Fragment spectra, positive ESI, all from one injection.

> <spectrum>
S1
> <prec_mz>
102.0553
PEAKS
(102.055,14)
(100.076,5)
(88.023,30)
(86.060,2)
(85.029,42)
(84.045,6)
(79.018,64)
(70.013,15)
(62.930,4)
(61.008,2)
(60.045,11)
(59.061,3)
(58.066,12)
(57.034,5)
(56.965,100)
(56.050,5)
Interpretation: Tentative composition C4H8NO2+. Much of the strong signal is not assigned to this ion. RT = 6.4 min

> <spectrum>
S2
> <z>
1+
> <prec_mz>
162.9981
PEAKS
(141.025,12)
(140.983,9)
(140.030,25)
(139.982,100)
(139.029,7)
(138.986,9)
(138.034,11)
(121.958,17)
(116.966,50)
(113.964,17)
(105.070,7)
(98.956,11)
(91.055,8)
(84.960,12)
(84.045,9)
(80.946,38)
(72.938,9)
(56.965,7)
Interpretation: Reads as inorganic or metal-containing ion. (p = 0.80). RT = 6.4 min

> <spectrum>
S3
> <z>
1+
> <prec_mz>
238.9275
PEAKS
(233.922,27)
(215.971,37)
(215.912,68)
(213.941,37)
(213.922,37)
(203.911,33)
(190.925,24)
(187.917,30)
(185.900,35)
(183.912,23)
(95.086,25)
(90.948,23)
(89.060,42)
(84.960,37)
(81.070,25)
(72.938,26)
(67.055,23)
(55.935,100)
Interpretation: Reads as inorganic or metal-containing ion. (p = 0.80). RT = 6.4 min

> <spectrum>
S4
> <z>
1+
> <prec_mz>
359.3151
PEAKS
(342.308,26)
(341.305,72) C21H41O3+ (H2O lost)
(267.267,14) C18H35O+ (C3H8O3 lost)
(121.101,14) C9H13+
(109.101,37) C8H13+
(97.101,30) C7H13+
(95.086,77) C7H11+
(85.102,38) C6H13+
(84.960,53)
(83.086,30) C6H11+
(81.070,59) C6H9+
(79.055,12) C6H7+
(72.081,14)
(71.086,54) C5H11+
(69.070,44) C5H9+
(67.055,47) C5H7+
(57.071,100) C4H9+
(55.055,13) C4H7+
Interpretation: Likely the lipid MG 18:0 (C21H42O4, [M+H]+). (p = 0.82). RT = 6.4 min

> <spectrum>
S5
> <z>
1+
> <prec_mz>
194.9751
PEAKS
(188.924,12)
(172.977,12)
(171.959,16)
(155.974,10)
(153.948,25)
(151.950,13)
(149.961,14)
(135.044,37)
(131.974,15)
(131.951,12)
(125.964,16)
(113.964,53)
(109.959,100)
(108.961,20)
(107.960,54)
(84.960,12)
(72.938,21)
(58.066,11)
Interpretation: Reads as inorganic or metal-containing ion. (p = 0.80). RT = 6.4 min

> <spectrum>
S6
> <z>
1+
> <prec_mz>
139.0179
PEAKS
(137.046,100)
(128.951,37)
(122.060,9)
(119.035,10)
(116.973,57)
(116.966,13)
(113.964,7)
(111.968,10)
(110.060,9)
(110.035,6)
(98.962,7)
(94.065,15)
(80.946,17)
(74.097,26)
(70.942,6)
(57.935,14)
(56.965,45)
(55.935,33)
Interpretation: Reads as inorganic or metal-containing ion. This scan alone may not settle the call. (p = 0.78). RT = 6.4 min

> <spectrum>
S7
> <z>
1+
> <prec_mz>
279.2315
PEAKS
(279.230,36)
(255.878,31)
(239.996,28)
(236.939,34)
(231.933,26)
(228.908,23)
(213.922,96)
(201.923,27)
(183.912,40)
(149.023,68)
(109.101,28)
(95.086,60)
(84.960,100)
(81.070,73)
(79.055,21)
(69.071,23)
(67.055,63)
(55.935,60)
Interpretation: Tentative composition C18H31O2+. Much of the strong signal is not assigned to this ion. RT = 6.5 min

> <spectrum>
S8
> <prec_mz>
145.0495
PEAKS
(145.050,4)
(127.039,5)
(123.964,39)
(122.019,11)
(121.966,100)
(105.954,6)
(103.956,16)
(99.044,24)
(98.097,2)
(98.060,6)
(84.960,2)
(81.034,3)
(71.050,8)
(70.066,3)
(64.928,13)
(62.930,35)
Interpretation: Ion formula C6H9O4+; adduct and structure open. Much of the strong signal is not assigned to this ion. RT = 6.5 min

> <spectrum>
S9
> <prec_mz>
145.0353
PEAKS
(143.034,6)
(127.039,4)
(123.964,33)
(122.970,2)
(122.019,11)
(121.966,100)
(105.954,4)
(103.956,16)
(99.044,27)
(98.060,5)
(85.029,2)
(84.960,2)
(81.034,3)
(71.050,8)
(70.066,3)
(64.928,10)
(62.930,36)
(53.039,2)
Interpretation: Reads as inorganic or metal-containing ion. This scan alone may not settle the call. (p = 0.78). RT = 6.5 min

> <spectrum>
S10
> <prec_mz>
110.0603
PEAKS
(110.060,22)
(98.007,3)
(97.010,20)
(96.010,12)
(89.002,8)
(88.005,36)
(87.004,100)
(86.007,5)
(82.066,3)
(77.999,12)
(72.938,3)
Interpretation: Ion formula C6H8NO+; adduct and structure open. This scan alone may not settle the call. Much of the strong signal is not assigned to this ion. RT = 6.5 min

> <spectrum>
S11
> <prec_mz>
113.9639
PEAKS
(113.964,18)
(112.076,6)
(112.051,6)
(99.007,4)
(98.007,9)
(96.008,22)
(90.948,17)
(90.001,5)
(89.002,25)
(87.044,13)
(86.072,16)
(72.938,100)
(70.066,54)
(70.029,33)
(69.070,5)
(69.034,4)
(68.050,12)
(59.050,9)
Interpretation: Likely iron adduct ion: FeC2H4NO+. This scan alone may not settle the call. (p = 0.95). RT = 6.5 min

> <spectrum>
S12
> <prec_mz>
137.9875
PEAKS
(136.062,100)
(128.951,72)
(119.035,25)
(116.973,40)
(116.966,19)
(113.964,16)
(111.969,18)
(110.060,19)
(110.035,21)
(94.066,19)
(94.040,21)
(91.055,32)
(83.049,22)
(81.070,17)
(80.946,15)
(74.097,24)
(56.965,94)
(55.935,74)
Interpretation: Reads as inorganic or metal-containing ion. (p = 0.80). RT = 6.5 min

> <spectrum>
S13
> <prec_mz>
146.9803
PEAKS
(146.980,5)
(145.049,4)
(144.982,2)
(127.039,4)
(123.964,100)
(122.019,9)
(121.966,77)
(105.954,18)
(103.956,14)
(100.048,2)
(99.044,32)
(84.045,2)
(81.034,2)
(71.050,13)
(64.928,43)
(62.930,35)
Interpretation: Reads as inorganic or metal-containing ion. (p = 0.80). RT = 6.5 min

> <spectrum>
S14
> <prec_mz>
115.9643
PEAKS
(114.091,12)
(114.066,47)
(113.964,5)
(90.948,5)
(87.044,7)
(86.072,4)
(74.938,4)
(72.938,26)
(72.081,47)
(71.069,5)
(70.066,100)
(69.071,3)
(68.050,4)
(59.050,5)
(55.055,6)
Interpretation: No confident formula. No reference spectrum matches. RT = 6.5 min

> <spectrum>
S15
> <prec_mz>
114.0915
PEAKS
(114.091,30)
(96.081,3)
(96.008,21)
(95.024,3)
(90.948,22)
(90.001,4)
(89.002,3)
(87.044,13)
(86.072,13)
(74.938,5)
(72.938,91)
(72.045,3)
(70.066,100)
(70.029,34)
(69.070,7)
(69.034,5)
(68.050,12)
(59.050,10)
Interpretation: Likely formula C6H11NO ([M+H]+, ion C6H12NO+). RT = 6.5 min

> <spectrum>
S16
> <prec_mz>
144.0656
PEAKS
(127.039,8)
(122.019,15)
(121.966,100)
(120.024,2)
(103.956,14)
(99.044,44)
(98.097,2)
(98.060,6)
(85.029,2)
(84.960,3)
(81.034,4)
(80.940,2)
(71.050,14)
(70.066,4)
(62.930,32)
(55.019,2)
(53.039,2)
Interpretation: Ion formula C6H10NO3+; adduct and structure open. This scan alone may not settle the call. Much of the strong signal is not assigned to this ion. RT = 6.5 min

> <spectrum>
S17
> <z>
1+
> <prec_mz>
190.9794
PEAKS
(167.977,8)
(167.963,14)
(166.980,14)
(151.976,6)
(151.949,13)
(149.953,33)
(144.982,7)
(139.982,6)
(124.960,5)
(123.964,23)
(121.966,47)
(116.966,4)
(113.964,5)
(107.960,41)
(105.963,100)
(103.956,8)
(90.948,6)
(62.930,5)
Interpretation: Reads as inorganic or metal-containing ion. (p = 0.80). RT = 6.5 min

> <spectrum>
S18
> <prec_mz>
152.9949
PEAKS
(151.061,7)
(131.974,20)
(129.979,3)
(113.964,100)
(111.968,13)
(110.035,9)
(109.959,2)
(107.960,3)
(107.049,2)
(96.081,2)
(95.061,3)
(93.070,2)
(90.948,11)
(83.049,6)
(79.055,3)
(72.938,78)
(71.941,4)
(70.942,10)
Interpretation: Reads as inorganic or metal-containing ion. (p = 0.80). RT = 6.5 min

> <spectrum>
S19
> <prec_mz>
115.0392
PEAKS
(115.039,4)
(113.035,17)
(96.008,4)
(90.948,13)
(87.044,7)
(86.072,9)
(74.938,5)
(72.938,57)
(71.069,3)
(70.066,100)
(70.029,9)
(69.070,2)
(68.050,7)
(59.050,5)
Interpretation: By mass alone: 87.044 C4H7O2+, 70.029 C3H4NO+, 59.050 C3H7O+. No confident formula. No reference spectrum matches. RT = 6.5 min

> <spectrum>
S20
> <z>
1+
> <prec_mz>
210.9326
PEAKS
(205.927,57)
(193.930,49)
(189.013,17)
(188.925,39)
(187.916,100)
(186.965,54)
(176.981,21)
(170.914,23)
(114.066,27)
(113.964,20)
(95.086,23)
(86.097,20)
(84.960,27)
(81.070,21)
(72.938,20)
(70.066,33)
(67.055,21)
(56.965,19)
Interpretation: Likely iron adduct ion: FeC7H2NO2Na+. This scan alone may not settle the call. (p = 0.90). RT = 6.5 min

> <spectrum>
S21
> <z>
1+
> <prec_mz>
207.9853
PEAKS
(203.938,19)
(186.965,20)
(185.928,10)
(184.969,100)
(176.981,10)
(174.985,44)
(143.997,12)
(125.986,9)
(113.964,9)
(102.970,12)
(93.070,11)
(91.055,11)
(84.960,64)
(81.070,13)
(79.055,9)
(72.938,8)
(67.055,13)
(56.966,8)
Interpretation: Reads as inorganic or metal-containing ion. This scan alone may not settle the call. (p = 0.78). RT = 6.6 min

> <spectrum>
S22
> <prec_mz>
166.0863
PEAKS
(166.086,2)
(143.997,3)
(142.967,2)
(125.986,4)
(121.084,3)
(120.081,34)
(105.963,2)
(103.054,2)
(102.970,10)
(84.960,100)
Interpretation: Ion formula C9H12NO2+; adduct and structure open. Much of the strong signal is not assigned to this ion. RT = 6.6 min

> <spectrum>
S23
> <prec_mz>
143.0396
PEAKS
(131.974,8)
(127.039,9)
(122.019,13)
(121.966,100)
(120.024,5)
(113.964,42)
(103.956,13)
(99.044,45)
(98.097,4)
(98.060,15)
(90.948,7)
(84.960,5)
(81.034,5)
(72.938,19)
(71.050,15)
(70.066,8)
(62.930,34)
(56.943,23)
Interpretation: Reads as inorganic or metal-containing ion. This scan alone may not settle the call. (p = 0.78). RT = 6.6 min

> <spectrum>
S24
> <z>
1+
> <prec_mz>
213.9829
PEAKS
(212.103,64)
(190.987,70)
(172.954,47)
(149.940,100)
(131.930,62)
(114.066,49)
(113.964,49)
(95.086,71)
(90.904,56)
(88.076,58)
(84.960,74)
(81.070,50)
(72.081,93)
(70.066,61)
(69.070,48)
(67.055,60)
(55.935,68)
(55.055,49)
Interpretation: Reads as inorganic or metal-containing ion. This scan alone may not settle the call. (p = 0.78). RT = 6.6 min

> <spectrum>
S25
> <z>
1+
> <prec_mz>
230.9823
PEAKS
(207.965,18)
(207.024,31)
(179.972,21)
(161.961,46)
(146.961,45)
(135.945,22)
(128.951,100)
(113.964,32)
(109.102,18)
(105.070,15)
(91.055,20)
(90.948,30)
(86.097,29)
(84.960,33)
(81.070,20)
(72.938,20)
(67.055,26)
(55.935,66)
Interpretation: Likely iron adduct ion: FeC6H9NO5+. (p = 0.90). RT = 6.6 min

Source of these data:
Source: Mus musculus
MS platform: Q Exactive Plus
Preparation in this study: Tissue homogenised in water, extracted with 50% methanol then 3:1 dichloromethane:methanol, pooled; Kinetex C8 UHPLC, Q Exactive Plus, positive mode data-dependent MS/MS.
Sample: time: 17 days after infection; strain: C3H/HeJ; method: C8 column, positive mode, Q Exactive Plus; treatment: infected, vehicle (water); material: oesophagus; health: acute Chagas disease
Dataset: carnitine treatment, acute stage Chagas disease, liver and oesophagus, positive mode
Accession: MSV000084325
